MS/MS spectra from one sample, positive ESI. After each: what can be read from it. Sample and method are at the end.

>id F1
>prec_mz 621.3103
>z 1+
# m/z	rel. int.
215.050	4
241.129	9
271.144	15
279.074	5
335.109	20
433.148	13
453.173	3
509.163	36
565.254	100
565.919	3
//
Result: Ion formula C33H51O7P2+; adduct and structure open. A better scan would help confirm this. Some main peaks are unassigned, so the spectrum may be mixed. Retention 35.1 min.

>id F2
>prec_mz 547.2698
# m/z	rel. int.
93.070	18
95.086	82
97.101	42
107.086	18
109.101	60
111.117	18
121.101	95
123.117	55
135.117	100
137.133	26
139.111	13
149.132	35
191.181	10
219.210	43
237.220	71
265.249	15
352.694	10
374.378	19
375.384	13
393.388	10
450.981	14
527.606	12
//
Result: Candidate ion formulas, none certain: C33H39O7+ 0.55. If C33H39O7+: assigned ions: 237.220 C16H29O+, 219.210 C16H27+, 149.132 C11H17+, 139.111 C9H15O+, 137.133 C10H17+, 135.117 C10H15+, 123.117 C9H15+, 121.101 C9H13+, 111.117 C8H15+, 109.101 C8H13+, 107.086 C8H11+, 97.101 C7H13+, 95.086 C7H11+, 93.070 C7H9+. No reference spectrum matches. Retention 34.0 min.

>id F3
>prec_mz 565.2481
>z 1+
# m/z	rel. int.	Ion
104.107	90
105.110	5
159.081	13	C11H11O+
184.073	15	C9H12O4+•
193.041	8
201.149	8	C11H21O3+
213.163	12	C16H21+
215.143	39	C15H19O+
223.051	86	C11H12O3P+
241.062	10	C11H14O4P+
241.194	6	C18H25+
243.174	8	C17H23O+
271.206	54	C19H27O+
279.114	72	C15H20O3P+
297.124	10	C15H22O4P+
335.177	24	C19H28O3P+
377.091	11	C15H23O7P2+
397.058	13
424.386	23
453.122	61	C21H27O7P2+
509.185	100	C25H35O7P2+
565.248	43	C29H43O7P2+ (precursor)
//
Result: Best ion formula, uncertain: C29H43O7P2+. Estimated probability 0.58. Retention 34.1 min.

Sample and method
Organism: Homo sapiens
Instrument: LTQ Orbitrap Velos
Extract: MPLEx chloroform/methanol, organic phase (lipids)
Material: cultured lung cells, lipid extract
Method: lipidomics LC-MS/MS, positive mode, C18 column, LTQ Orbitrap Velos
Strain: Calu-3
Time: 36 h
Treatment: mock infection
Data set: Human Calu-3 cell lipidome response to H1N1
Tags: omics, lipidomics, H7N9
